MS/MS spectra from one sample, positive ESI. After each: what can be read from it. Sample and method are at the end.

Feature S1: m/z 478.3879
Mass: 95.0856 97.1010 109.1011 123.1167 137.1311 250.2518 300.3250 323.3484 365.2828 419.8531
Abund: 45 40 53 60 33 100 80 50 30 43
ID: Tentative composition C29H52NO4+. Eluted at 33.8 min.
Annotated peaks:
  95.0856 C7H11+
  97.1010 C7H13+
  109.1011 C8H13+
  123.1167 C9H15+
  250.2518 C17H32N+
  300.3250 C19H42NO+
  365.2828 C26H37O+

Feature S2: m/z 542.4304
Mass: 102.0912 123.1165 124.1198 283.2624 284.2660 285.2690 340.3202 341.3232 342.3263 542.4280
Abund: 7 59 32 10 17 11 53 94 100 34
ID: Tentative composition C31H58NO6+. The selected precursor is its M+2 isotope peak. Eluted at 33.5 min.

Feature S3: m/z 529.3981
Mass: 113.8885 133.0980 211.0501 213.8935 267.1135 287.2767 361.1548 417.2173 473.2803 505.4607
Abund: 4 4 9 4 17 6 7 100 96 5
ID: Composition C32H53N2O4+; not identified further. This ion alone may not settle the call. Some main peaks are unassigned, so the spectrum may be mixed. Eluted at 32.2 min.

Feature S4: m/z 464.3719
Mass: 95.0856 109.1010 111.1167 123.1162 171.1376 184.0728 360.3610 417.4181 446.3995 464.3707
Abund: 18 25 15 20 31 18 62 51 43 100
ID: Tentative composition C28H50NO4+. This scan alone may not settle the call. Eluted at 32.3 min.
Annotated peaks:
  95.0856 C7H11+
  109.1010 C8H13+
  111.1167 C8H15+
  123.1162 C9H15+
  171.1376 C10H19O2+
  184.0728 C9H12O4+•
  360.3610 C25H46N+
  464.3707 precursor

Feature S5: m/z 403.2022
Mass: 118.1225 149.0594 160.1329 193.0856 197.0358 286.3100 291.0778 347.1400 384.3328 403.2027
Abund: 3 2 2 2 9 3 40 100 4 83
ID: Tentative composition C23H32O4P+. Eluted at 31.5 min.
Annotated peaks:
  197.0358 C9H10O3P+
  291.0778 C15H16O4P+
  347.1400 C19H24O4P+ (C4H8 lost)
  403.2027 precursor
Ranked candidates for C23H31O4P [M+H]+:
  16% Cc1cc2c(c(C(C)(C)C)c1)OP(=O)(O)Oc1c(cc(C)cc1C(C)(C)C)C2
  84% something else

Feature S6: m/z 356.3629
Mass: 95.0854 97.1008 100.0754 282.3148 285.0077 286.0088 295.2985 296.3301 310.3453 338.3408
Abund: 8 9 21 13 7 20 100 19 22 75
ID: Low-mass fragments fit 97.1008 C7H13+, 95.0854 C7H11+. No formula scored well. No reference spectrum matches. Eluted at 30.6 min.

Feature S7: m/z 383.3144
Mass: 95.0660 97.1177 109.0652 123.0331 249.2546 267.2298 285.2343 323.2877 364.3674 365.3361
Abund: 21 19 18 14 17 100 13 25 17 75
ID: Tentative composition C23H43O4+. Some main peaks are unassigned, so the spectrum may be mixed. Eluted at 33.6 min.

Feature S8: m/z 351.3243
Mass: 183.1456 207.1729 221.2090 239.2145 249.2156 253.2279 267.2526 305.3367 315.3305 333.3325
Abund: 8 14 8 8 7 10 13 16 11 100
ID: Composition C23H43O2+; not identified further. This scan alone may not settle the call. Some main peaks are unassigned, so the spectrum may be mixed. Eluted at 33.1 min.

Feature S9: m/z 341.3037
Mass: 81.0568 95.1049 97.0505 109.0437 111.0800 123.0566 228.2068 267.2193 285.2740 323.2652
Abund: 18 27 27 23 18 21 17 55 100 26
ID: Composition C21H41O3+; not identified further. This scan alone may not settle the call. Some main peaks are unassigned, so the spectrum may be mixed. Eluted at 30.5 min.

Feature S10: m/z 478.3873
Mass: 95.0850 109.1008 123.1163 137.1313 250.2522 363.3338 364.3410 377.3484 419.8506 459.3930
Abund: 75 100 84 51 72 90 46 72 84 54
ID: Tentative composition C29H52NO4+. Eluted at 32.0 min.

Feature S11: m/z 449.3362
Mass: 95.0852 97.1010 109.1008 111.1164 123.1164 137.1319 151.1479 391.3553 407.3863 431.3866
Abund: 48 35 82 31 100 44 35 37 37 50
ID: Low-mass fragments fit 151.1479 C11H19+, 137.1319 C10H17+, 123.1164 C9H15+, 111.1164 C8H15+, 109.1008 C8H13+, 97.1010 C7H13+, 95.0852 C7H11+. No formula scored well. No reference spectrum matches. Eluted at 31.8 min.

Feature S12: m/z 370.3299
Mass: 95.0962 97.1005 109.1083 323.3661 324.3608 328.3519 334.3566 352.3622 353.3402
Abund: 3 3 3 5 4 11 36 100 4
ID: Composition C22H44NO3+; not identified further. This scan alone may not settle the call. Some main peaks are unassigned, so the spectrum may be mixed. Eluted at 33.1 min.

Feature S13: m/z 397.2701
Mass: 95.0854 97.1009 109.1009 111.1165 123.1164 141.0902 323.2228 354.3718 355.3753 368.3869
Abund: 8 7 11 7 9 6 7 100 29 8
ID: Low-mass fragments fit 123.1164 C9H15+, 111.1165 C8H15+, 109.1009 C8H13+, 97.1009 C7H13+, 95.0854 C7H11+. No formula scored well. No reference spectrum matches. Eluted at 30.7 min.

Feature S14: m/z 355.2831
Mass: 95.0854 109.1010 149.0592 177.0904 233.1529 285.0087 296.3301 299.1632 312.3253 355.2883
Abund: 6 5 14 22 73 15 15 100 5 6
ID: Low-mass fragments fit 109.1010 C8H13+, 95.0854 C7H11+. No formula scored well. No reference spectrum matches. Eluted at 31.1 min.

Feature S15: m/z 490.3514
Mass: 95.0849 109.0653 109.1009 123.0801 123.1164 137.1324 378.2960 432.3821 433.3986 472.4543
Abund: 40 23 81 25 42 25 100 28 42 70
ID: Tentative composition C29H48NO5+. Eluted at 33.4 min.

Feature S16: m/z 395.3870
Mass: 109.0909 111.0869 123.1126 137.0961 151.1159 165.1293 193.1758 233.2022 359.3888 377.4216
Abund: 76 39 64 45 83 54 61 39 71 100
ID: Composition C26H51O2+; not identified further. This scan alone may not settle the call. Some main peaks are unassigned, so the spectrum may be mixed. Eluted at 30.6 min.

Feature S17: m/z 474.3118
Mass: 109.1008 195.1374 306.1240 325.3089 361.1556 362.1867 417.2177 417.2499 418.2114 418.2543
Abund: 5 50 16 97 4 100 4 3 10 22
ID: Ranked ion formulas (unconfirmed): C28H45NO3P+ (score 0.12, explains 75%). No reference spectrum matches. Eluted at 30.2 min.

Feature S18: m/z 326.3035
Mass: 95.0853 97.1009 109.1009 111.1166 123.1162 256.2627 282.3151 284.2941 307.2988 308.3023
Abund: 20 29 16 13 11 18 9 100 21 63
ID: C20H40NO2+; most likely C20H39NO2 as [M+H]+. No structure assigned. Eluted at 33.4 min.
Annotated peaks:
  95.0853 C7H11+
  97.1009 C7H13+
  109.1009 C8H13+
  111.1166 C8H15+
  123.1162 C9H15+
  256.2627 C16H34NO+ (C4H6O lost)
  282.3151 C19H40N+ (CO2 lost)
  284.2941 C18H38NO+ (C2H2O lost)

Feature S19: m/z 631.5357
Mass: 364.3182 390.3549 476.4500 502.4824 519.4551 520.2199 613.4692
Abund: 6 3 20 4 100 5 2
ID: Reads as inorganic or metal-containing ion. This scan alone may not settle the call. Eluted at 31.2 min.

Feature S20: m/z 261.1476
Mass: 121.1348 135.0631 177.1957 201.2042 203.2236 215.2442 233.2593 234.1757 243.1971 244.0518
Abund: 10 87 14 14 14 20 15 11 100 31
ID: Composition C16H21O3+; not identified further. This scan alone may not settle the call. Some main peaks are unassigned, so the spectrum may be mixed. Eluted at 32.1 min.

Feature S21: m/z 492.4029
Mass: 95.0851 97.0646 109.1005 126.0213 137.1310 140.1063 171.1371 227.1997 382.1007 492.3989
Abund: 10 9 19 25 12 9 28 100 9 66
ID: Tentative composition C30H54NO4+. Eluted at 32.4 min.
Annotated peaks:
  95.0851 C7H11+
  97.0646 C6H9O+
  109.1005 C8H13+
  140.1063 C8H14NO+
  171.1371 C10H19O2+
  227.1997 C14H27O2+
  492.3989 precursor

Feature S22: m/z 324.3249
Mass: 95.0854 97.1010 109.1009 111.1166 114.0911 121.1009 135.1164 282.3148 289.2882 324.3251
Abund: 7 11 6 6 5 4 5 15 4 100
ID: Tentatively the lipid FA 21:1 amide (C21H41NO, [M+H]+). Eluted at 33.7 min.
Annotated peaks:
  95.0854 C7H11+
  97.1010 C7H13+
  109.1009 C8H13+
  111.1166 C8H15+
  114.0911 C6H12NO+
  121.1009 C9H13+
  135.1164 C10H15+
  282.3148 C19H40N+ (C2H2O lost)
  289.2882 C21H37+ (H2O + NH3 lost)
  324.3251 precursor

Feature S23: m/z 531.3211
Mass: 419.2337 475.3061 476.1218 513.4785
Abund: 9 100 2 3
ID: Tentative composition C34H39N6+. This scan alone may not settle the call. Eluted at 32.4 min.

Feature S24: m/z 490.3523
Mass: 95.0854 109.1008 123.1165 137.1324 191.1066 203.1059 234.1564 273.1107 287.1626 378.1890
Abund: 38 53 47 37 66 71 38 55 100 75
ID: Tentative composition C29H48NO5+. Eluted at 32.4 min.
Annotated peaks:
  95.0854 C7H11+
  109.1008 C8H13+
  123.1165 C9H15+
  137.1324 C10H17+
  191.1066 C12H15O2+
  203.1059 C13H15O2+
  287.1626 C18H23O3+

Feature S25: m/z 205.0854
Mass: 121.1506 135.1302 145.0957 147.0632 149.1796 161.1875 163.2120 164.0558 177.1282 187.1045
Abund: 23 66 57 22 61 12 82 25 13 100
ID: Composition C12H13O3+; not identified further. This scan alone may not settle the call. Some main peaks are unassigned, so the spectrum may be mixed. Eluted at 30.1 min.

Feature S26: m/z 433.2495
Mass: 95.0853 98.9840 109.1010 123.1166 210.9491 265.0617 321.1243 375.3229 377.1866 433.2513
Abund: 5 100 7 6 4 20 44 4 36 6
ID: Precursor loses C4H8 to 377.1866. Low-mass fragments fit 123.1166 C9H15+, 109.1010 C8H13+. No formula scored well. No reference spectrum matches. Eluted at 31.5 min.

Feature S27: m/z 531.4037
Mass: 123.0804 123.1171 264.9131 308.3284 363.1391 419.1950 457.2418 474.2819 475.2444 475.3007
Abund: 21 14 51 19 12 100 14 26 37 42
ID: Low-mass fragments fit 123.1171 C9H15+, 123.0804 C8H11O+. No formula scored well. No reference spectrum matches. Eluted at 31.3 min.

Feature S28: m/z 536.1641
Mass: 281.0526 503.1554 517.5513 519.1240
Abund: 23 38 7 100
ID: Reads as siloxane background ion. This scan alone may not settle the call. Eluted at 33.0 min.

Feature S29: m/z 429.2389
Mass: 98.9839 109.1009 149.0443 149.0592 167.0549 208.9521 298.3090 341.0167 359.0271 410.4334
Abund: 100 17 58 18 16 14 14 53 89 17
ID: Reads as siloxane background ion. Eluted at 32.2 min.

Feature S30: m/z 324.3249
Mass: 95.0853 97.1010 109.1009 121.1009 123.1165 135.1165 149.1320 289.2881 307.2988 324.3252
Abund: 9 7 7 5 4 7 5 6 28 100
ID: Tentative composition C21H42NO+. Eluted at 33.6 min.
Annotated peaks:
  95.0853 C7H11+
  97.1010 C7H13+
  109.1009 C8H13+
  121.1009 C9H13+
  123.1165 C9H15+
  135.1165 C10H15+
  149.1320 C11H17+
  289.2881 C21H37+ (H2O + NH3 lost)
  307.2988 C21H39O+ (NH3 lost)
  324.3252 precursor

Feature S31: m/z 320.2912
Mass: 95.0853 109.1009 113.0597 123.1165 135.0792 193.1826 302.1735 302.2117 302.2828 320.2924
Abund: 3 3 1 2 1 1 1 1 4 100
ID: Low-mass fragments fit 113.0597 C6H9O2+, 109.1009 C8H13+, 95.0853 C7H11+. No formula scored well. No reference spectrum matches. Eluted at 30.7 min.

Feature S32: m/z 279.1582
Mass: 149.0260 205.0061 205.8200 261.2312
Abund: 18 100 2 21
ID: Composition C16H23O4+; not identified further. This scan alone may not settle the call. Some main peaks are unassigned, so the spectrum may be mixed. Eluted at 31.6 min.

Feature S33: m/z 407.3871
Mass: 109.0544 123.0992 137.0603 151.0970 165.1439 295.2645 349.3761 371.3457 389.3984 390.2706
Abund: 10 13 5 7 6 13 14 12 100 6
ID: Composition C27H51O2+; not identified further. This scan alone may not settle the call. Some main peaks are unassigned, so the spectrum may be mixed. Eluted at 34.0 min.

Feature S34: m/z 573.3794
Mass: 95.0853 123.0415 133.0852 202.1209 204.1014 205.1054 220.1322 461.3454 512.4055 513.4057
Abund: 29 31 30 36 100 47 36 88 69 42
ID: Low-mass fragments fit 95.0853 C7H11+. No formula scored well. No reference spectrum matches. Eluted at 29.9 min.

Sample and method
Source: Homo sapiens
Mass spectrometer: LTQ Orbitrap Velos
Preparation in this study: MPLEx chloroform/methanol extraction of cells, lipid (organic) phase dried; LC-MS/MS lipidomics in positive mode on a C18 HSS T3 column, LTQ Orbitrap Velos.
Method: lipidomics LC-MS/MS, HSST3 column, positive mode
Material: primary lung fibroblasts
Treatment: mock infection (control)
Time: 24 h
Data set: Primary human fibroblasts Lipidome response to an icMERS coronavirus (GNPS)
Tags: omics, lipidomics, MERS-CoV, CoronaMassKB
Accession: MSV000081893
